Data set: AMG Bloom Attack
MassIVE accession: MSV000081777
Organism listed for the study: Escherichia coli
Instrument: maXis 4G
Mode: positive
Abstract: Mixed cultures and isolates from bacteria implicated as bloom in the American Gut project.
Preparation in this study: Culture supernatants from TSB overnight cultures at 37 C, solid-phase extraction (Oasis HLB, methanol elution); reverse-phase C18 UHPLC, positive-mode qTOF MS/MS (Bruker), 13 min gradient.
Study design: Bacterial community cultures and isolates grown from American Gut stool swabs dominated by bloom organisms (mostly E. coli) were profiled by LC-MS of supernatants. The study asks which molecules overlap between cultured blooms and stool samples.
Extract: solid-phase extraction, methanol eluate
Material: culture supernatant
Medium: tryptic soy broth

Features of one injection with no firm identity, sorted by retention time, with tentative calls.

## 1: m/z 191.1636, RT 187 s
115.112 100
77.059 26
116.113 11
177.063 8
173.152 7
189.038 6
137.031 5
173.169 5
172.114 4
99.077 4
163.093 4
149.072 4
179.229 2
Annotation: Likely formula C10H22O3 ([M+H]+, ion C10H23O3+). This scan alone may not settle the call.
Candidates for C10H22O3 [M+H]+, with the chance of each: 1-(1-butoxypropan-2-yloxy)propan-2-ol, CCCCOCC(C)OCC(C)O (0.12) | other (0.88)
Peak formulas, by exact mass: 77.059 C3H9O2+ | 115.112 C7H15O+ (loss of C3H8O2) | 173.152 C10H21O2+ (loss of H2O)

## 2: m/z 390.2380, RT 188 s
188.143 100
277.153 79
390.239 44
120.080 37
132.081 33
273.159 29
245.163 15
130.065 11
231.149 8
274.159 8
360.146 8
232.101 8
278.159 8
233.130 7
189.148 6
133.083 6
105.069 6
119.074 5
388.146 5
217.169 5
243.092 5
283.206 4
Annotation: Tentative composition C21H32N3O4+.
Peak formulas, by exact mass: 105.069 C8H9+ | 120.080 C8H10N+ | 130.065 C9H8N+ | 132.081 C9H10N+ | 188.143 C13H18N+ | 217.169 C14H21N2+ | 231.149 C14H19N2O+ | 245.163 C15H21N2O+ | 273.159 C16H21N2O2+ | 274.159 C20H20N+ | 277.153 C15H21N2O3+ | 283.206 C20H27O+ | 390.239 C21H32N3O4+ (precursor)

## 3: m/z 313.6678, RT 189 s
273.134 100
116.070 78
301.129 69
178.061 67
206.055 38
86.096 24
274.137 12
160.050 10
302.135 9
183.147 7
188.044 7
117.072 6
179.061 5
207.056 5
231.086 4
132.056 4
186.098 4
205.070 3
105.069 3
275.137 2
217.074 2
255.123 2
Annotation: Low-mass fragments fit 86.096 C5H12N+. Possible markers: 86.096 (leucine or isoleucine immonium). Formula: undetermined. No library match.

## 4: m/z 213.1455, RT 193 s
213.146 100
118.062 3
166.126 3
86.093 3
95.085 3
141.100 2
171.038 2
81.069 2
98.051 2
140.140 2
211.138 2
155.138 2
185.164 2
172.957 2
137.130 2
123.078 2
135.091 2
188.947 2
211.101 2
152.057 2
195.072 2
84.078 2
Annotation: Tentative composition C10H22NaO3+. Another ion of the same compound would help confirm this.

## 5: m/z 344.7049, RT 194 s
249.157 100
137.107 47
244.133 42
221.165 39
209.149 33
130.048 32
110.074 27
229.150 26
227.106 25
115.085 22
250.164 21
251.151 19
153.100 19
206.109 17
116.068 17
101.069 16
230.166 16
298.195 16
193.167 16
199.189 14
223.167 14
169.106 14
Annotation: Low-mass fragments fit 115.085 C5H11N2O+, 101.069 C4H9N2O+. Formula: undetermined. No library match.

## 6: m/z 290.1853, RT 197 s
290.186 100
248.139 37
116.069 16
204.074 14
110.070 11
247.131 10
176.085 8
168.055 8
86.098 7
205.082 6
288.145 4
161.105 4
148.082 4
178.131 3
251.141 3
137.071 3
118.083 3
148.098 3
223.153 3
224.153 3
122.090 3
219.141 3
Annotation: Tentative composition C16H24N3O2+. This scan alone may not settle the call.
Peak formulas, by exact mass: 110.070 C5H8N3+ | 116.069 C5H10NO2+ | 137.071 C7H9N2O+ | 248.139 C13H18N3O2+ (loss of C3H6) | 290.186 C16H24N3O2+ (precursor)

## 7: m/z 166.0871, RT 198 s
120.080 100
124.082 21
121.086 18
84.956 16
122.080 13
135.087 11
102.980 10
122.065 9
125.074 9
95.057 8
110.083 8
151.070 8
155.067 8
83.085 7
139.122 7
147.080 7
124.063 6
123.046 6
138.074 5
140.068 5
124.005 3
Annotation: Likely formula C9H11NO2 ([M+H]+, ion C9H12NO2+). This scan alone may not settle the call.
Candidates for C9H11NO2 [M+H]+, with the chance of each: Phenylalanine, NC(Cc1ccccc1)C(=O)O (0.27) | other (0.73)
Peak formulas, by exact mass: 83.085 C6H11+ (loss of C3HNO2) | 120.080 C8H10N+ (loss of CH2O2)

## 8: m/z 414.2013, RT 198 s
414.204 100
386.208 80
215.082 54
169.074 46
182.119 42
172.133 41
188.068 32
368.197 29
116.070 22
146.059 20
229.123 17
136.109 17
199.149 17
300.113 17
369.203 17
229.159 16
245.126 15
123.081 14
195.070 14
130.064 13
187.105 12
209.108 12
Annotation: Tentative composition C22H28N3O5+.
Peak formulas, by exact mass: 116.070 C5H10NO2+ | 123.081 C8H11O+ | 130.064 C9H8N+ | 136.109 C4H14N3O2+ | 146.059 C9H8NO+ | 169.074 C11H9N2+ | 172.133 C9H18NO2+ | 182.119 C10H16NO2+ | 187.105 C8H15N2O3+ | 188.068 C11H10NO2+ | 199.149 C15H19+ | 209.108 C14H13N2+ | 215.082 C12H11N2O2+ | 229.123 C15H17O2+ | 229.159 C16H21O+ | 300.113 C19H14N3O+ | 368.197 C21H26N3O3+ (loss of CH2O2) | 386.208 C21H28N3O4+ (loss of CO) | 414.204 C22H28N3O5+ (precursor)

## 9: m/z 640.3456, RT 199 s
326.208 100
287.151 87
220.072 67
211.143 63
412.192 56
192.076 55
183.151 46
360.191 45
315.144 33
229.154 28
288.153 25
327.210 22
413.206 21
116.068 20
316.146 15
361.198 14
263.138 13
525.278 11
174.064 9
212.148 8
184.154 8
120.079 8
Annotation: Likely formula C32H45N7O7 ([M+H]+, ion C32H46N7O7+).
Peak formulas, by exact mass: 120.079 C8H10N+ | 192.076 C9H10N3O2+ | 211.143 C11H19N2O2+ | 220.072 C10H10N3O3+ | 229.154 C11H21N2O3+ | 263.138 C14H19N2O3+ | 412.192 C16H26N7O6+

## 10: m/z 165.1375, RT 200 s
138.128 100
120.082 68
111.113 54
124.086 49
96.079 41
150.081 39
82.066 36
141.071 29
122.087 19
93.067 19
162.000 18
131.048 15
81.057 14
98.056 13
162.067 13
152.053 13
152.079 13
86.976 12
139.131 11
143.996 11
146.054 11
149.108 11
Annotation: Composition C10H17N2+; not identified further. This scan alone may not settle the call. Some main peaks are unassigned, so the spectrum may be mixed.

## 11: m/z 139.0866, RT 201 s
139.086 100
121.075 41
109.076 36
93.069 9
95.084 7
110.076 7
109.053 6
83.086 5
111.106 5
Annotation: Likely formula C7H10N2O ([M+H]+, ion C7H11N2O+). This scan alone may not settle the call.
Candidates for C7H10N2O [M+H]+, with the chance of each: 1-methyl-3-(2-methyloxiran-2-yl)pyrazole, Cn1ccc(C2(C)CO2)n1 (0.06) | 2-(3-methyloxetan-3-yl)-1H-imidazole, CC1(c2ncc[nH]2)COC1 (0.03) | 5-methyl-3-(oxetan-3-yl)-1H-pyrazole, Cc1cc(C2COC2)n[nH]1 (0.03) | other (0.88)
Peak formulas, by exact mass: 83.086 C6H11+ (loss of CN2O) | 109.076 C6H9N2+ (loss of CH2O) | 121.075 C7H9N2+ (loss of H2O) | 139.086 C7H11N2O+ (precursor)

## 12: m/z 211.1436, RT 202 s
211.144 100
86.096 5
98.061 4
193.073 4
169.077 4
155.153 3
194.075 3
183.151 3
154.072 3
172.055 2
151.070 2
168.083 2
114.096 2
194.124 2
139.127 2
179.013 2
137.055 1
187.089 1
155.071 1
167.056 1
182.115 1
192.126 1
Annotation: [M+H]+ of C11H18N2O2; a weak lead is Cyclo(proline-leucine), CC(C)CC1NC(=O)C2CCCN2C1=O or something close to it.

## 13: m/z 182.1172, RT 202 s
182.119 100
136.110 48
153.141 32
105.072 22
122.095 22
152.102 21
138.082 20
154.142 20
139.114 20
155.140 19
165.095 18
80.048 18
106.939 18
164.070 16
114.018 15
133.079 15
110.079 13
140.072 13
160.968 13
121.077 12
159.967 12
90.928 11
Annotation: Neutral losses: C2H4O2 to 122.095. Formula: undetermined. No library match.

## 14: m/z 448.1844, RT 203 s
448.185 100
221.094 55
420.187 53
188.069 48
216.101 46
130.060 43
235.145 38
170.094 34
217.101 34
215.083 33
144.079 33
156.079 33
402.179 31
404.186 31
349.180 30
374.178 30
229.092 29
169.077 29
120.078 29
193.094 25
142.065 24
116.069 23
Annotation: Tentative composition C25H26N3O5+. This scan alone may not settle the call.
Peak formulas, by exact mass: 116.069 C5H10NO2+ | 130.060 C4H8N3O2+ | 142.065 C10H8N+ | 144.079 C10H10N+ | 156.079 C11H10N+ | 169.077 C11H9N2+ | 188.069 C11H10NO2+ | 216.101 C13H14NO2+ | 217.101 C17H13+ | 235.145 C13H19N2O2+ | 349.180 C23H25O3+ (loss of C2HN3O2) | 402.179 C24H24N3O3+ (loss of CH2O2) | 420.187 C24H26N3O4+ (loss of CO) | 448.185 C25H26N3O5+ (precursor)

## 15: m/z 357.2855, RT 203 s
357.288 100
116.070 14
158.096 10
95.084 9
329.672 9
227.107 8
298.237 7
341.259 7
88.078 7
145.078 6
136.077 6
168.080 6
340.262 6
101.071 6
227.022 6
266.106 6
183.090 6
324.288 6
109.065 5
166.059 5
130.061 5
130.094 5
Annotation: Tentative composition C18H37N4O3+. This scan alone may not settle the call.
